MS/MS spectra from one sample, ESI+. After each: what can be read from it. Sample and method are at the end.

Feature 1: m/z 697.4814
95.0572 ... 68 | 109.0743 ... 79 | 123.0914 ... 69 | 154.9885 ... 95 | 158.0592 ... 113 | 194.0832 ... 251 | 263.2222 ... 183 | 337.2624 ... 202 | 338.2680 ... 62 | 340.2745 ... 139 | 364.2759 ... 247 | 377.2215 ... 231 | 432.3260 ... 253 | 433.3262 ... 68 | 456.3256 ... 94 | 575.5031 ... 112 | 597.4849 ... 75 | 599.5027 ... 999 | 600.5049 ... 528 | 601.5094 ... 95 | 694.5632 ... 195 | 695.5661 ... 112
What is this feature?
Likely formula C39H69O8P ([M+H]+, ion C39H70O8P+). Retention time: 6.7 min.

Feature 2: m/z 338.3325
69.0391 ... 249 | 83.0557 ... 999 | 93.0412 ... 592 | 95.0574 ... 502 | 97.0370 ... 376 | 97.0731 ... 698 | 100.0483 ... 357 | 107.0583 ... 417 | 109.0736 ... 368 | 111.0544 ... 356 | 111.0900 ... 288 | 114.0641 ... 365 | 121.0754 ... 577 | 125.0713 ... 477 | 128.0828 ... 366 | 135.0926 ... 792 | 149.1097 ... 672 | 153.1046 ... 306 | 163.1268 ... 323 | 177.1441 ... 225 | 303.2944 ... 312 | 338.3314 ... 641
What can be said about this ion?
Precursor loses H2O + NH3 to 303.2944. Low-mass fragments fit 125.0713 C6H9N2O+, 121.0754 C7H9N2+. Retention time: 6.8 min.

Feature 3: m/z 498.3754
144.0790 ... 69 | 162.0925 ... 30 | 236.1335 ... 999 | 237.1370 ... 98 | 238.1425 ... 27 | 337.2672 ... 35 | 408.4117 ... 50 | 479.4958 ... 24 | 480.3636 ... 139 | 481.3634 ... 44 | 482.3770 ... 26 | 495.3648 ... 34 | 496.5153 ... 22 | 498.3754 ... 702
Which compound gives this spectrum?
Tentative composition C35H48NO+. Possibly formed in the source. Some main peaks are unassigned, so the spectrum may be mixed. Retention time: 6.9 min.

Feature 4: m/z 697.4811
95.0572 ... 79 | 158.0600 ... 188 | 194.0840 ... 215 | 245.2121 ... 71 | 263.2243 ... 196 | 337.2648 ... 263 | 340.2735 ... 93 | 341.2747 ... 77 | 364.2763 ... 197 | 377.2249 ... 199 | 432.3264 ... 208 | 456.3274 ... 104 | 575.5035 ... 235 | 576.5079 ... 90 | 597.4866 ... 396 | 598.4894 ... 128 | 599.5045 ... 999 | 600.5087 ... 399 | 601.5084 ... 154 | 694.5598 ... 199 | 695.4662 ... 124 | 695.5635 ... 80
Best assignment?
Likely formula C39H69O8P ([M+H]+, ion C39H70O8P+). Likely class: Glycerophospholipids. Retention time: 7.1 min.
Assigned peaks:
245.2121 C14H29O3+
364.2763 C26H36O+•
575.5035 C37H67O4+
597.4866 C39H65O4+ loss of H5O4P
599.5045 C39H67O4+ loss of H3PO4

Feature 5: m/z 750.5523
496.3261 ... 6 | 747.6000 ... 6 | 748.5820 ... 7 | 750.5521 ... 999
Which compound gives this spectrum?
Tentative composition C41H77NNaO9+. A better scan would help confirm this. Retention time: 7.1 min.

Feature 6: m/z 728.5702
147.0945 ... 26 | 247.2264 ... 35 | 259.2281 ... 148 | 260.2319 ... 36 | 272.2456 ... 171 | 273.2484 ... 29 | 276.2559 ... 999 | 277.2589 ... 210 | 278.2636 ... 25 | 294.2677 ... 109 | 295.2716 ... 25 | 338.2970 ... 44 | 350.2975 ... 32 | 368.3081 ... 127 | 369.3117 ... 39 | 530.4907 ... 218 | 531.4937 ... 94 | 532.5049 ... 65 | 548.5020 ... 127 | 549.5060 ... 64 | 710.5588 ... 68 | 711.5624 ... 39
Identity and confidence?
Tentative composition C41H78NO9+. A better scan would help confirm this. Retention time: 7.1 min.

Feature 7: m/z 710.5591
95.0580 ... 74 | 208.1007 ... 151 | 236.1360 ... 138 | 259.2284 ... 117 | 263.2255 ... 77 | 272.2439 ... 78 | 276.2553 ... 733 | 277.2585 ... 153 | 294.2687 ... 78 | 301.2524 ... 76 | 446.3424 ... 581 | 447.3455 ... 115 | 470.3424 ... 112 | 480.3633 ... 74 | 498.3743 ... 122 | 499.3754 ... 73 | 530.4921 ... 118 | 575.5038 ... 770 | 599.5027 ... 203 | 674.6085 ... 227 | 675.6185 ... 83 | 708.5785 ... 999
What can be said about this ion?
Tentative composition C41H76NO8+. A better scan would help confirm this. Retention time: 7.1 min.

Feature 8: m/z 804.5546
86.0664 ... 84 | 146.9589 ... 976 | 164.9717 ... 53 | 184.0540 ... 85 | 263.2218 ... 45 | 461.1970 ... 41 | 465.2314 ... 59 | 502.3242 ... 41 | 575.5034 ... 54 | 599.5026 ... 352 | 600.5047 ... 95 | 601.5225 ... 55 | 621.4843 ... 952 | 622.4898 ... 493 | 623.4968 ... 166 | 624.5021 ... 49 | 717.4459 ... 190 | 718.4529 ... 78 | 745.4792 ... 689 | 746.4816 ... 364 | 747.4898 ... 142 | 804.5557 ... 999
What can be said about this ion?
Tentative composition C44H80NNaO8P+. A better scan would help confirm this. Retention time: 7.2 min.
Assigned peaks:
164.9717 C5H3NaO3P+
263.2218 C14H31O4+
502.3242 C24H50NNaO6P+
717.4459 C39H67NaO8P+ loss of C5H13N
745.4792 C41H71NaO8P+ loss of C3H9N
746.4816 C41H72NaO8P+•
747.4898 C41H73NaO8P+ loss of C3H7N
804.5557 C44H80NNaO8P+ precursor

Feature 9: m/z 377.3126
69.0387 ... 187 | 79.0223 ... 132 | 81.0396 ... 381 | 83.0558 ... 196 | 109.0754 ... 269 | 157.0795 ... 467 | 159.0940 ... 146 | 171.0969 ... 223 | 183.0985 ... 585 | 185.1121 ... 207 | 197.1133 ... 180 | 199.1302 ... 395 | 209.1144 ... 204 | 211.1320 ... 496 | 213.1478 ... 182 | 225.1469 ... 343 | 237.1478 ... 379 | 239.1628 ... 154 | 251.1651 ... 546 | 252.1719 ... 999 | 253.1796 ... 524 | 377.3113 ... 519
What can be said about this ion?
Low-mass fragments fit 109.0754 C6H9N2+. Retention time: 7.3 min.

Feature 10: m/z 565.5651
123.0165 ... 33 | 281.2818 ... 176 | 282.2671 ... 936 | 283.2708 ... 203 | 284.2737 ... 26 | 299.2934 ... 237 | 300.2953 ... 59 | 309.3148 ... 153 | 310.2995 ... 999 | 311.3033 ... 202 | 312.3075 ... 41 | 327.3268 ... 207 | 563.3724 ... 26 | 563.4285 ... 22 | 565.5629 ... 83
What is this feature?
Tentative formulas, best first: C36H73N2O2+ (score 0.15, explains 51%). Retention time: 7.4 min.

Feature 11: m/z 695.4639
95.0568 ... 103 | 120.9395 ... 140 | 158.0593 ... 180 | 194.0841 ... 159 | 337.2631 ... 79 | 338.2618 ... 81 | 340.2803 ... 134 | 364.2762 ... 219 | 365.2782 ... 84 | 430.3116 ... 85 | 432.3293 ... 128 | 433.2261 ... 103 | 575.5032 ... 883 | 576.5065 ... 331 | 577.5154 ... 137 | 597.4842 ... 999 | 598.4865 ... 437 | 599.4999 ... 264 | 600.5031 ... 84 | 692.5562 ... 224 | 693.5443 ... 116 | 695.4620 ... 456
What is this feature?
Probably PA 34:2, C37H69O8P, as [M+Na]+. Retention time: 7.5 min.
Assigned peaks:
364.2762 C26H36O+•
575.5032 C35H68NaO4+
597.4842 C37H66NaO4+ loss of H3PO4
599.4999 C37H68NaO4+ loss of HO4P
695.4620 C37H69NaO8P+ precursor

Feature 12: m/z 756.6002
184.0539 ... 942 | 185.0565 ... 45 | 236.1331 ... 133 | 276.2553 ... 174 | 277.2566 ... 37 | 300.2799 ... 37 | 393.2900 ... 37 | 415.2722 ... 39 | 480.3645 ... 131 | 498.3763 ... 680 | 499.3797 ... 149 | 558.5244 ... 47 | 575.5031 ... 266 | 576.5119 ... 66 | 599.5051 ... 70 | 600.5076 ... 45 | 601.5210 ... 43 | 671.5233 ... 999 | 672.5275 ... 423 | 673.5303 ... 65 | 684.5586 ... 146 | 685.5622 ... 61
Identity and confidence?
Probably HexCer 37:2;O3, C43H81NO9, as [M+H]+. A better scan would help confirm this. Retention time: 7.6 min.
Assigned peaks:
498.3763 C28H52NO6+
558.5244 C37H68NO2+
575.5031 C37H67O4+
576.5119 C40H66NO+
671.5233 C42H71O6+ loss of CH11NO3
684.5586 C43H74NO5+ loss of H8O4

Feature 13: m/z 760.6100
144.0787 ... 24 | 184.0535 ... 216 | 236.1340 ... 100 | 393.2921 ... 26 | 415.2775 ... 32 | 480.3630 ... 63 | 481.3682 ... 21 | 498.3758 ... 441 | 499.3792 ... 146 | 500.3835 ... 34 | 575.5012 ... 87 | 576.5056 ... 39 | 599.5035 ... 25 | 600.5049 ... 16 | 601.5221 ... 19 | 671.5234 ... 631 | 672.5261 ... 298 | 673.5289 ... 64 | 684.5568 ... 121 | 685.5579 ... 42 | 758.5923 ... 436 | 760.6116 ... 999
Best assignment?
Tentative composition C46H82NO7+. A better scan would help confirm this. Retention time: 8.0 min.

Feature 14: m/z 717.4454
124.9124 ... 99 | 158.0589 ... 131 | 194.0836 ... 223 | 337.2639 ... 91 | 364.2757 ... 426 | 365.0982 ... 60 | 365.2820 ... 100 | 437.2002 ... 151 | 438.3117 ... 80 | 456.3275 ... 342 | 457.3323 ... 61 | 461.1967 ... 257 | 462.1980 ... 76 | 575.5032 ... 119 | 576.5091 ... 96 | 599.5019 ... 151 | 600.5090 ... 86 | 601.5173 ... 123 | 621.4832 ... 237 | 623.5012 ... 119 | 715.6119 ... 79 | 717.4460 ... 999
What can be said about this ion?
Tentative composition C39H67NaO8P+. A better scan would help confirm this. Retention time: 8.2 min.

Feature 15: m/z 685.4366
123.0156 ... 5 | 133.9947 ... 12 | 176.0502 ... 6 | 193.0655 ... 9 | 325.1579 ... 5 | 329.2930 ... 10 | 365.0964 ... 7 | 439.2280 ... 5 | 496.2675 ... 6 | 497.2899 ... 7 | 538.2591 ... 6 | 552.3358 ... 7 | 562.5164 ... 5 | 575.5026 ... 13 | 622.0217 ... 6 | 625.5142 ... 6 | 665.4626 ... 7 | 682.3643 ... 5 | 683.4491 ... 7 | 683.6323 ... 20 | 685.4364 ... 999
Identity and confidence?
Tentative composition C42H63NaO4P+. Another ion of the same compound would help confirm this. Retention time: 8.4 min.

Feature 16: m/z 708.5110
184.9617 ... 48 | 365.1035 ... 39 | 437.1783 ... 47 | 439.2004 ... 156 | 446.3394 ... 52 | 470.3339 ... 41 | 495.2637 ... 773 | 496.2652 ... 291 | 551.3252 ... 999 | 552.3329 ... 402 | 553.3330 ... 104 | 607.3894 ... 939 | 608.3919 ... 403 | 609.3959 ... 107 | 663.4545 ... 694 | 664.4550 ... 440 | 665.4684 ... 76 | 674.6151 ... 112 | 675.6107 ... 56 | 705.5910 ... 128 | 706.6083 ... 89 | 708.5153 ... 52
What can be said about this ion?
Tentative formulas, best first: C46H66N3O3+ (score 0.09, explains 55%). Retention time: 8.4 min.

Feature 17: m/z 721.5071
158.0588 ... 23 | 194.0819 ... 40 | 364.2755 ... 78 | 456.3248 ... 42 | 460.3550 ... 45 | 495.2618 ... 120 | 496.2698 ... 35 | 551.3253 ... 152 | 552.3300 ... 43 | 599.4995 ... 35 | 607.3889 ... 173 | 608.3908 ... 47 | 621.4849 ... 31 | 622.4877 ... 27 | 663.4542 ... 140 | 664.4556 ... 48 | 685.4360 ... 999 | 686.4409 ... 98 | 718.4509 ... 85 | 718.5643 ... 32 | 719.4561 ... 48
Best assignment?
Tentative composition C44H70N2O4P+. Another ion of the same compound would help confirm this. Some main peaks are unassigned, so the spectrum may be mixed. Retention time: 8.4 min.

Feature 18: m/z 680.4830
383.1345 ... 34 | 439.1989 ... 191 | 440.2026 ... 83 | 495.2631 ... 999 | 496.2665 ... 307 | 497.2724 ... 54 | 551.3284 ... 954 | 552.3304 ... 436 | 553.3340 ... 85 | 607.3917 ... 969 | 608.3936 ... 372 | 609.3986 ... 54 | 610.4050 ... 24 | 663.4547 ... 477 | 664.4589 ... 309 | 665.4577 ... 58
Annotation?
Tentative composition C42H67NO4P+. Likely class: Organic phosphoric acids and derivatives. Retention time: 8.5 min.
Assigned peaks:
551.3284 C34H48O4P+
607.3917 C38H56O4P+ loss of C4H11N
663.4547 C42H64O4P+ loss of NH3
664.4589 C42H65O4P+•

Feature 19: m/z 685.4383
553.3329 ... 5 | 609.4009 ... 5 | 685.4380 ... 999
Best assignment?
Tentative composition C42H63NaO4P+. Another ion of the same compound would help confirm this. Retention time: 8.5 min.

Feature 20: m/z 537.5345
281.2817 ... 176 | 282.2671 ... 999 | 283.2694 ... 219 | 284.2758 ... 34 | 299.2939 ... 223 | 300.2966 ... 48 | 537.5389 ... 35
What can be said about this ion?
Tentative formulas, best first: C34H69N2O2+ (score 0.12, explains 51%). Retention time: 8.7 min.

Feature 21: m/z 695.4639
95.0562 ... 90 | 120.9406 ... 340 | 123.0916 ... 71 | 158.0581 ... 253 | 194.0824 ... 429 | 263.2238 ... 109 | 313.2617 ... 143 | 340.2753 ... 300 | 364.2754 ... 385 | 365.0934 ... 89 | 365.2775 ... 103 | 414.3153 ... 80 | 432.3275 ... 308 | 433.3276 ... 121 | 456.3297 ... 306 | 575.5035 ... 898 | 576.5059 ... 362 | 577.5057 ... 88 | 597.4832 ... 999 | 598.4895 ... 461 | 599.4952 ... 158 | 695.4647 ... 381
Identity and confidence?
Probably PA 34:2, C37H69O8P, as [M+Na]+. Retention time: 9.2 min.
Assigned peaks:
433.3276 C25H46NaO4+
575.5035 C35H68NaO4+
597.4832 C37H66NaO4+ loss of H3PO4
695.4647 C37H69NaO8P+ precursor

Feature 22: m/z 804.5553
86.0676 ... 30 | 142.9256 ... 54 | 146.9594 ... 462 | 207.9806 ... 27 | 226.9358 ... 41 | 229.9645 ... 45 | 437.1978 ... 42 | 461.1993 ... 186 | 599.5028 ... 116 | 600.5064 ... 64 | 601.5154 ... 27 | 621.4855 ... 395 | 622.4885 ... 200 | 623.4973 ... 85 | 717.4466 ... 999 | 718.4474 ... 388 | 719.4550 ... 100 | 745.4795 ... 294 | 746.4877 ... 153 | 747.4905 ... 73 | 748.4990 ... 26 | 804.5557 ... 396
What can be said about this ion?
Tentatively the lipid PC 36:4 (C44H80NO8P, [M+Na]+). Retention time: 9.2 min.
Assigned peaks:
600.5064 C33H72NNaO4P+
717.4466 C39H67NaO8P+ loss of C5H13N
745.4795 C41H71NaO8P+ loss of C3H9N
746.4877 C41H72NaO8P+•
804.5557 C44H80NNaO8P+ precursor

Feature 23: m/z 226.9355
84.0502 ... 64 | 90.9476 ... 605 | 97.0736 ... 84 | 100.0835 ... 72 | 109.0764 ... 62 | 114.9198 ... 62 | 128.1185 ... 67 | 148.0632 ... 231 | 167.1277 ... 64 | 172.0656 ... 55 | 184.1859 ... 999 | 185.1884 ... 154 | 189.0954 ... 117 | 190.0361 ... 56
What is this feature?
Likely inorganic or metal-containing ion. A better scan would help confirm this. Retention time: 9.3 min.

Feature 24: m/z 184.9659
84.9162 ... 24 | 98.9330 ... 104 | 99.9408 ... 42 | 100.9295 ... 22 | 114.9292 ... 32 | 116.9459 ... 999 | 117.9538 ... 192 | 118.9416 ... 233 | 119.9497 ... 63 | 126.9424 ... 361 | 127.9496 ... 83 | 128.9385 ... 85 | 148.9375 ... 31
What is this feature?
Likely inorganic or metal-containing ion. Retention time: 9.4 min.

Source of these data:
Study organism: Several mushrooms species
Mass spectrometer: impact HD
Extract: methanol
Setting: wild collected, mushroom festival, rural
Material: mushroom fruiting body tissue
Data set: Mount Pisgah Mushrooms 2019 Samples
